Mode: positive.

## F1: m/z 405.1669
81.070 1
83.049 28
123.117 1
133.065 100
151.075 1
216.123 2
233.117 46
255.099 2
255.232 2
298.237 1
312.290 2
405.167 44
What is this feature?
Ion C23H26NaO5+, likely [M+Na]+ of C23H26O5; structure open. Class: Benzene and substituted derivatives. Another ion of the same compound would help confirm this. RT 5.5 min.
Peak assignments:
- 405.167 = C23H26NaO5+ (precursor)
- 233.117 = C14H17O3+
- 133.065 = C9H9O+
- 83.049 = C5H7O+

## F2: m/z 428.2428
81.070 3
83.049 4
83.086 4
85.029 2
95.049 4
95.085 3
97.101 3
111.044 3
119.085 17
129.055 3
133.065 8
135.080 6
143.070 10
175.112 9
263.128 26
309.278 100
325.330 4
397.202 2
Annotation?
Best ion formula, uncertain: C25H34NO5+. This scan alone may not settle the call. Much of the strong signal is not assigned to this ion. RT 5.5 min.

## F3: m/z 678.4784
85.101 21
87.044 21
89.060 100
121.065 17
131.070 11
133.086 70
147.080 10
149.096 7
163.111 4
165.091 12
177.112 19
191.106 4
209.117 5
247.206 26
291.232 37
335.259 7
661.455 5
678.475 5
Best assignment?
Tentatively CCCCCCCCCc1ccc(OCCOCCOCCOCCOCCOCCOCCOCCOCCOCCO)cc1 or a related isomer (C35H64O11, [M+NH4]+). Class: Phenol ethers. RT 5.6 min.
Peak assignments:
- 678.475 = C35H68NO11+ (precursor)
- 661.455 = C35H65O11+ loss of NH3
- 335.259 = C21H35O3+
- 291.232 = C19H31O2+
- 247.206 = C17H27O+
- 209.117 = C12H17O3+
- 191.106 = C12H15O2+
- 177.112 = C8H17O4+
- 165.091 = C10H13O2+
- 163.111 = C11H15O+
- 149.096 = C10H13O+
- 147.080 = C10H11O+
- 133.086 = C6H13O3+
- 131.070 = C6H11O3+
- 121.065 = C8H9O+
- 89.060 = C4H9O2+
- 87.044 = C4H7O2+
- 85.101 = C6H13+
Possible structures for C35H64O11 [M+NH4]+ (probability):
- CCCCCCCCCc1ccc(OCCOCCOCCOCCOCCOCCOCCOCCOCCOCCO)cc1 (0.18)
- CCCCCCC(C)(C)c1ccc(OCCOCCOCCOCCOCCOCCOCCOCCOCCOCCO)cc1 (0.14)
- CC(C)CC(C)CC(C)c1ccc(OCCOCCOCCOCCOCCOCCOCCOCCOCCOCCO)cc1 (0.06)
- something else (0.62)

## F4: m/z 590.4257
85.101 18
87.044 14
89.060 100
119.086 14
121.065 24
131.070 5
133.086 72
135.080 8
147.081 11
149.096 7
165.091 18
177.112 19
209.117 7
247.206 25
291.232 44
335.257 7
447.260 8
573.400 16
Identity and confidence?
Tentatively CCCCCCCCCc1ccc(OCCOCCOCCOCCOCCOCCOCCOCCO)cc1 or a related isomer (C31H56O9, [M+NH4]+). Class: Phenol ethers. RT 5.6 min.
Peak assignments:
- 573.400 = C31H57O9+ loss of NH3
- 447.260 = C22H39O9+
- 291.232 = C19H31O2+
- 247.206 = C17H27O+
- 209.117 = C12H17O3+
- 165.091 = C10H13O2+
- 149.096 = C10H13O+
- 147.081 = C10H11O+
- 135.080 = C9H11O+
- 131.070 = C6H11O3+
- 121.065 = C8H9O+
- 119.086 = C9H11+
- 87.044 = C4H7O2+
- 85.101 = C6H13+
Possible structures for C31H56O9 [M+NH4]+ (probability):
- CCCCCCCCCc1ccc(OCCOCCOCCOCCOCCOCCOCCOCCO)cc1 (0.30)
- CCCCCCC(C)(C)c1ccc(OCCOCCOCCOCCOCCOCCOCCOCCO)cc1 (0.20)
- something else (0.50)

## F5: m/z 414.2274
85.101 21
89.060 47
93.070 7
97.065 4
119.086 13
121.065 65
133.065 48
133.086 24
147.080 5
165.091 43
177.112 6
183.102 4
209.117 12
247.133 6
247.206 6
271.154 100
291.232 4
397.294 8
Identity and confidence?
Ion C24H32NO5+, likely [M+NH4]+ of C24H28O5; structure open. RT 5.6 min.
Peak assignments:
- 271.154 = C14H23O5+
- 247.206 = C17H27O+
- 247.133 = C15H19O3+
- 209.117 = C12H17O3+
- 183.102 = C10H15O3+
- 165.091 = C10H13O2+
- 147.080 = C10H11O+
- 133.065 = C9H9O+
- 121.065 = C8H9O+
- 119.086 = C9H11+
- 97.065 = C6H9O+
- 93.070 = C7H9+
- 85.101 = C6H13+

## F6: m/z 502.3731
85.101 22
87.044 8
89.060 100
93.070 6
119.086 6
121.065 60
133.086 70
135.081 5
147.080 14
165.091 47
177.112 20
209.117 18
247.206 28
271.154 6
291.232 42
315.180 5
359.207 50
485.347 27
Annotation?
Tentatively CCCCCCCCCc1ccc(OCCOCCOCCOCCOCCOCCO)cc1 or a related isomer (C27H48O7, [M+NH4]+). Class: Benzene and substituted derivatives. RT 5.6 min.
Peak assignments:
- 485.347 = C27H49O7+ loss of NH3
- 359.207 = C18H31O7+
- 315.180 = C16H27O6+
- 271.154 = C14H23O5+
- 247.206 = C17H27O+
- 209.117 = C12H17O3+
- 165.091 = C10H13O2+
- 147.080 = C10H11O+
- 135.081 = C9H11O+
- 121.065 = C8H9O+
- 119.086 = C9H11+
- 93.070 = C7H9+
- 87.044 = C4H7O2+
- 85.101 = C6H13+
Possible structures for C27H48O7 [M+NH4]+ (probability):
- CCCCCCC(C)(C)c1ccc(OCCOCCOCCOCCOCCOCCO)cc1 (0.21)
- CCCCCCCCCc1ccc(OCCOCCOCCOCCOCCOCCO)cc1 (0.14)
- something else (0.65)

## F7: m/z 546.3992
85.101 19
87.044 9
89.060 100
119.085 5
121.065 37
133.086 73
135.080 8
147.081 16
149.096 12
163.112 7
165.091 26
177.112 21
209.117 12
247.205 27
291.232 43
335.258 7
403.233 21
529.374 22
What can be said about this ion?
Tentatively CCCCCCCCCc1ccc(OCCOCCOCCOCCOCCOCCOCCO)cc1 or a related isomer (C29H52O8, [M+NH4]+). Class: Benzene and substituted derivatives. RT 5.6 min.
Peak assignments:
- 529.374 = C29H53O8+ loss of NH3
- 403.233 = C20H35O8+
- 291.232 = C19H31O2+
- 247.205 = C17H27O+
- 209.117 = C12H17O3+
- 165.091 = C10H13O2+
- 163.112 = C11H15O+
- 149.096 = C10H13O+
- 147.081 = C10H11O+
- 135.080 = C9H11O+
- 121.065 = C8H9O+
- 119.085 = C9H11+
- 87.044 = C4H7O2+
- 85.101 = C6H13+
Possible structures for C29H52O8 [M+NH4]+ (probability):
- CCCCCCCCCc1ccc(OCCOCCOCCOCCOCCOCCOCCO)cc1 (0.22)
- CCCCCCC(C)(C)c1ccc(OCCOCCOCCOCCOCCOCCOCCO)cc1 (0.18)
- something else (0.60)

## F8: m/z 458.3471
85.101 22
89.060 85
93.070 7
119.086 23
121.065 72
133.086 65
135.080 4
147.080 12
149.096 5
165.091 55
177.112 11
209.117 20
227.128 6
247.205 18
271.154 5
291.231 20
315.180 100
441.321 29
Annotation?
Tentatively CCCCCCCCCc1ccc(OCCOCCOCCOCCOCCO)cc1 or a related isomer (C25H44O6, [M+NH4]+). Class: Benzene and substituted derivatives. RT 5.6 min.
Peak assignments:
- 441.321 = C25H45O6+ loss of NH3
- 315.180 = C16H27O6+
- 271.154 = C14H23O5+
- 247.205 = C17H27O+
- 227.128 = C12H19O4+
- 209.117 = C12H17O3+
- 165.091 = C10H13O2+
- 149.096 = C10H13O+
- 147.080 = C10H11O+
- 135.080 = C9H11O+
- 121.065 = C8H9O+
- 119.086 = C9H11+
- 93.070 = C7H9+
- 85.101 = C6H13+
Possible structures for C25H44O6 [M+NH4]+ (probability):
- CCCCCCC(C)(C)c1ccc(OCCOCCOCCOCCOCCO)cc1 (0.28)
- CCCCCCCCCc1ccc(OCCOCCOCCOCCOCCO)cc1 (0.14)
- something else (0.58)

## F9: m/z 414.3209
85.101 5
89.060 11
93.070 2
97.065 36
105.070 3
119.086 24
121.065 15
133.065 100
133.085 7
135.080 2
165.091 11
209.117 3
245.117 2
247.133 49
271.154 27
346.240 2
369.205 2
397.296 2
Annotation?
Ion C23H44NO5+, likely [M+NH4]+ of C23H40O5; structure open. Class: Phenol ethers. RT 5.6 min.
Peak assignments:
- 271.154 = C14H23O5+
- 165.091 = C10H13O2+
- 133.065 = C9H9O+
- 121.065 = C8H9O+
- 119.086 = C9H11+
- 97.065 = C6H9O+
- 85.101 = C6H13+
Possible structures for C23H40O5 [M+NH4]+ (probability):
- nonoxynol 4, CCCCCCCCCc1ccc(OCCOCCOCCOCCO)cc1 (0.28)
- CCCCCCC(C)(C)c1ccc(OCCOCCOCCOCCO)cc1 (0.24)
- something else (0.48)

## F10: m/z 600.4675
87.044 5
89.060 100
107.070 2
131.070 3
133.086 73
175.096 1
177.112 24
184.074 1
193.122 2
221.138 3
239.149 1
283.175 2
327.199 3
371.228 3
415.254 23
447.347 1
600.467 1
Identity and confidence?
[M+NH4]+ of C30H62O10; probably Polidocanol, CCCCCCCCCCCCOCCOCCOCCOCCOCCOCCOCCOCCOCCO or a near isomer. Class: Organooxygen compounds. RT 5.7 min.
Peak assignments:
- 600.467 = C30H66NO10+ (precursor)
- 415.254 = C18H39O10+
- 177.112 = C8H17O4+
- 133.086 = C6H13O3+
- 89.060 = C4H9O2+
- 87.044 = C4H7O2+
Possible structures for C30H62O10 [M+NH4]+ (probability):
- Polidocanol, CCCCCCCCCCCCOCCOCCOCCOCCOCCOCCOCCOCCOCCO (0.86)
- something else (0.14)

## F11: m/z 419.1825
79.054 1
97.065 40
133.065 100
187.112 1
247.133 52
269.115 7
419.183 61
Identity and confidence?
Best ion formula, uncertain: C24H28NaO5+. RT 5.7 min.
Peak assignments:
- 419.183 = C24H28NaO5+ (precursor)
- 269.115 = C15H18NaO3+
- 247.133 = C15H19O3+
- 133.065 = C9H9O+
- 97.065 = C6H9O+

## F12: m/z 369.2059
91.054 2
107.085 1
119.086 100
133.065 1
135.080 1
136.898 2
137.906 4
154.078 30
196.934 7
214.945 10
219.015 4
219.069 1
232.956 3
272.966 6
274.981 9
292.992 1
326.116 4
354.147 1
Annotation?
Best ion formula, uncertain: C23H29O4+. This scan alone may not settle the call. RT 5.7 min.
Peak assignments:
- 154.078 = C12H10+•
- 119.086 = C9H11+

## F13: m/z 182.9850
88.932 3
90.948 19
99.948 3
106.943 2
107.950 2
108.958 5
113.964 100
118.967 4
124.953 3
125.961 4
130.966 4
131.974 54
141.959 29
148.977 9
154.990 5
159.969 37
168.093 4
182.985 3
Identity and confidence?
Reads as iron adduct ion (FeC5H7N2O2+). RT 5.7 min.

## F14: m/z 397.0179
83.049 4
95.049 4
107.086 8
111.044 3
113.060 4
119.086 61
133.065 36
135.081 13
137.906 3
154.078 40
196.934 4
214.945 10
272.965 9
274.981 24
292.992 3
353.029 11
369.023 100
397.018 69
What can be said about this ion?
Precursor loses CO to 369.023, CO2 to 353.029. Low-mass fragments fit 135.081 C9H11O+, 119.086 C9H11+, 107.086 C8H11+. Ranked ion formulas (unconfirmed): C19H14BrN2O3+ 0.25. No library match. RT 5.7 min.

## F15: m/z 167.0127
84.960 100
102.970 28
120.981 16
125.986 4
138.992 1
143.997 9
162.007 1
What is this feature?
Likely inorganic or metal-containing ion. RT 5.7 min.

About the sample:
Organism or sample type: Homo sapiens
Mass spectrometer: Q Exactive
Extract: methanol-water (1:1)
Material: tooth powder
Method: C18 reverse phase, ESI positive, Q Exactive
Clinical group: no disease reported
Study: phase2 1000 teeth
Keywords: Teeth, Stains
